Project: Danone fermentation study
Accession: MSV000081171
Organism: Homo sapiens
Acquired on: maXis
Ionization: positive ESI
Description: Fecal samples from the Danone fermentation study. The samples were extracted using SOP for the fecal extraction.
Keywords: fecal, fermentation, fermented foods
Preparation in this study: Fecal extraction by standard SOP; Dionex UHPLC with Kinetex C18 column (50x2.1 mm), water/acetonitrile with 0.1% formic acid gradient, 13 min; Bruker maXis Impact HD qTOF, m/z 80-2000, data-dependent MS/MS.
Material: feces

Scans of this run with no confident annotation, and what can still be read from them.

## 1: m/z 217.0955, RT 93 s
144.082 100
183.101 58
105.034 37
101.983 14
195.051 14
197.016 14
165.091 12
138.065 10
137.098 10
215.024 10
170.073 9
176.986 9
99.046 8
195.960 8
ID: No formula scored well. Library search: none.

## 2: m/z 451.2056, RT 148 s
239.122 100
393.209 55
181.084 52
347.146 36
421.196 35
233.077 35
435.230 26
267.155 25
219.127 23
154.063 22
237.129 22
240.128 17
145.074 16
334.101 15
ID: Precursor loses CH2O to 421.196. No formula scored well. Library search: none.

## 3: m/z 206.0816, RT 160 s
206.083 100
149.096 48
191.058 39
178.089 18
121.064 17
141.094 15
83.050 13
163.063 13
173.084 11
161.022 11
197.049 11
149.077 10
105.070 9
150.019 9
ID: Precursor loses C4H8 to 150.019. Small ions: 105.070 C8H9+, 83.050 C5H7O+. No formula scored well. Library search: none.

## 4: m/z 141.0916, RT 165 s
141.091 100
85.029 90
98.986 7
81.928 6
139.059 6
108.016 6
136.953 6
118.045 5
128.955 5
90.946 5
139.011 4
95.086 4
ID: The ion is C8H13O2+. This scan alone may not settle the call. Estimated probability 0.98.
Annotated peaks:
141.091 precursor
95.086 C7H11+ (CH2O2 lost)
85.029 C4H5O2+ (C4H8 lost)
Possible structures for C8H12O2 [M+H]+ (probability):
2,3,6-trimethyl-2,3-dihydropyran-4-one, CC1=CC(=O)C(C)C(C)O1, p=17%
Hepialone, CCC1CC(=O)C=C(C)O1, p=8%
2,2,6-trimethyl-3H-pyran-4-one, CC1=CC(=O)CC(C)(C)O1, p=5%
2-ethyl-5-methyl-2,3-dihydropyran-4-one, CCC1CC(=O)C(C)=CO1, p=4%
none of these, p=66%

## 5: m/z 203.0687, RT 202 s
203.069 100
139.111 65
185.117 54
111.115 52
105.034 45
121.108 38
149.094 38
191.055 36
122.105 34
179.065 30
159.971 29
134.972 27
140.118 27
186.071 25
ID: Best ion formula, uncertain: C10H12NaO3+. This ion alone may not settle the call.

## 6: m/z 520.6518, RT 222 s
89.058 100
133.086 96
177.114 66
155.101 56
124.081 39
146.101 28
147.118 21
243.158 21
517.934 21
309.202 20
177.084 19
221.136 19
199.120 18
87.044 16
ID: Small ions: 133.086 C6H13O3+, 87.044 C4H7O2+. Possible markers: 133.086 (polyethylene glycol unit). No formula scored well. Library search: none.

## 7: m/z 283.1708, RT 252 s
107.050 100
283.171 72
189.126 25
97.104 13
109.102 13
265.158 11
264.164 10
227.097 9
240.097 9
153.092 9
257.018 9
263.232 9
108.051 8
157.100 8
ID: C19H23O2+; most likely C19H22O2 as [M+H]+. No structure assigned. This scan alone may not settle the call. Estimated probability 0.73.
Annotated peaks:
283.171 precursor
265.158 C19H21O+ (H2O lost)
107.050 C7H7O+

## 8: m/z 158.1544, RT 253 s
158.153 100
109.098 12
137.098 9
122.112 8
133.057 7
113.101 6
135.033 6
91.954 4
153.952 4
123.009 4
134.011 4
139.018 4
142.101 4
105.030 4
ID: Best ion formula, uncertain: C9H20NO+. This scan alone may not settle the call.

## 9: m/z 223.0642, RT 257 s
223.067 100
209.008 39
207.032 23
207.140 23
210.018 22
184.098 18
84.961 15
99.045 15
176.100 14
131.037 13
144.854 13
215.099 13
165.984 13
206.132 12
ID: Small ions: 99.045 C5H7O2+. No formula scored well. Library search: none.

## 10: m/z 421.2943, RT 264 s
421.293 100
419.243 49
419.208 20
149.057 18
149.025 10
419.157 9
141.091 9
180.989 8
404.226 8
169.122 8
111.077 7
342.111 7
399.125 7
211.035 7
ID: Best ion formula, uncertain: C25H41O5+. This scan alone may not settle the call.

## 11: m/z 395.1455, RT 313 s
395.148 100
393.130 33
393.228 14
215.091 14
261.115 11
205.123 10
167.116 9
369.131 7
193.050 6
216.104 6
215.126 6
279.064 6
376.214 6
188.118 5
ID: Best ion formula, uncertain: C21H24NaO6+. This scan alone may not settle the call.

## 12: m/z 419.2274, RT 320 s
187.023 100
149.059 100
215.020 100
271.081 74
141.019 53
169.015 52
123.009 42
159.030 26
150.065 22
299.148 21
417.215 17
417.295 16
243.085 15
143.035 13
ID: No formula scored well. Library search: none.

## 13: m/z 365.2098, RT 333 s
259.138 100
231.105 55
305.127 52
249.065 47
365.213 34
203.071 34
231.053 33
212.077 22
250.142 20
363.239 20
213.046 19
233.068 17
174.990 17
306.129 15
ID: Best ion formula, uncertain: C22H30NaO3+. This ion alone may not settle the call.

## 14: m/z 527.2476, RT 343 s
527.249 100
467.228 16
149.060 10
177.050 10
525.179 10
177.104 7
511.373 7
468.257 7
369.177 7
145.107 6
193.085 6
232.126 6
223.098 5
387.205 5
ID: Precursor loses C2H4O2 to 467.228. Small ions: 145.107 C5H13N4O+. No formula scored well. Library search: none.

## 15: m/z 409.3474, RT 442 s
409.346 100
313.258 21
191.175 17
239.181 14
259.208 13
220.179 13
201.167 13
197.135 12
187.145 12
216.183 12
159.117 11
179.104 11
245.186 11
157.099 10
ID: Best ion formula, uncertain: C29H45O+. This scan alone may not settle the call.

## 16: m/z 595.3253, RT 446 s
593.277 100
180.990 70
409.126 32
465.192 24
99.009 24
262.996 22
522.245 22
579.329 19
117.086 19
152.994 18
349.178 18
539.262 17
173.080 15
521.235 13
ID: Precursor loses C4H8 to 539.262. Small ions: 99.009 C4H3O3+. No formula scored well. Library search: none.

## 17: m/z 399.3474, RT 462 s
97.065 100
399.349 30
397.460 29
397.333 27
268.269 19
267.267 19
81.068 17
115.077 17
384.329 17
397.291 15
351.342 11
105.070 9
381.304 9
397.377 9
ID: The ion is C24H47O4+.

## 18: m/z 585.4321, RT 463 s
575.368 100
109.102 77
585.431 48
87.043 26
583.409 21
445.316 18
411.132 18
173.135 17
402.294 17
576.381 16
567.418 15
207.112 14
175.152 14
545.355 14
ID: The ion is C40H57O3+. This scan alone may not settle the call. Much of the strong signal is not assigned to this ion.

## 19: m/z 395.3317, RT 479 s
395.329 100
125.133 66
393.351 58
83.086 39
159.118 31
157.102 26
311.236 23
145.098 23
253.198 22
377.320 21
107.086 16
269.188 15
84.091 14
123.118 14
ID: Best ion formula, uncertain: C28H43O+.

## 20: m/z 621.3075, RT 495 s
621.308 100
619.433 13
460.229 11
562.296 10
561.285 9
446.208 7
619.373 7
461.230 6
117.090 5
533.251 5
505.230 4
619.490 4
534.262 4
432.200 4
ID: Best ion formula, uncertain: C37H41N4O5+. Estimated probability 0.59.
Annotated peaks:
621.308 precursor
561.285 C35H37N4O3+ (C2H4O2 lost)
534.262 C35H36NO4+ (C2H5N3O lost)
533.251 C33H33N4O3+ (C4H8O2 lost)
505.230 C36H29N2O+
461.230 C29H33O5+
460.229 C32H30NO2+
446.208 C26H28N3O4+
Possible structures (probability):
C=Cc1c(C)c2cc3nc(c4c5[nH]c(cc6nc(cc1[nH]2)C(C)=C6CC)c(C)c5C(=C)C4(O)C(=O)OC)C(CCC(=O)OCC)C3 as [M+H]+, p=14%
C=Cc1c(C)c2cc3nc(c(CC(=O)OC)c4nc(cc5[nH]c(cc1[nH]2)c(C)c5CC)C(C)=C4C(=O)OC)C(CCC(=O)OC)C3C as [M+H-H2O]+, p=5%
none of these, p=81%

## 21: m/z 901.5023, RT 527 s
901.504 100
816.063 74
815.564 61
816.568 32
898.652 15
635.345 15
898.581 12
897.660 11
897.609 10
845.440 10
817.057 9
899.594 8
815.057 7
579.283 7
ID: Precursor loses C4H8 to 845.440. No formula scored well. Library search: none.

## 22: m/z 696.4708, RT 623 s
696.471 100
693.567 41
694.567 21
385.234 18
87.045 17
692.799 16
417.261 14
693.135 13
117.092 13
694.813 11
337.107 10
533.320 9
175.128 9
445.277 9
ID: Small ions: 117.092 C6H13O2+, 87.045 C4H7O2+. No formula scored well. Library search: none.

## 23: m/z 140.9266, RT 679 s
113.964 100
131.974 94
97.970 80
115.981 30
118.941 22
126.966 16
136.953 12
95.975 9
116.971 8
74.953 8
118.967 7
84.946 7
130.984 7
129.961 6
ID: Likely inorganic or metal-containing ion. Estimated probability 0.65.

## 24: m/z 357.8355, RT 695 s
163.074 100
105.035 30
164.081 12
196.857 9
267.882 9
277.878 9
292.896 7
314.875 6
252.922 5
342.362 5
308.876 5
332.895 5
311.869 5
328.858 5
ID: Likely inorganic or metal-containing ion. Estimated probability 0.65.

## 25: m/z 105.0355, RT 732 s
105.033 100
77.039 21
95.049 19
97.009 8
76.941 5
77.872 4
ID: Best ion formula, uncertain: C7H5O+.
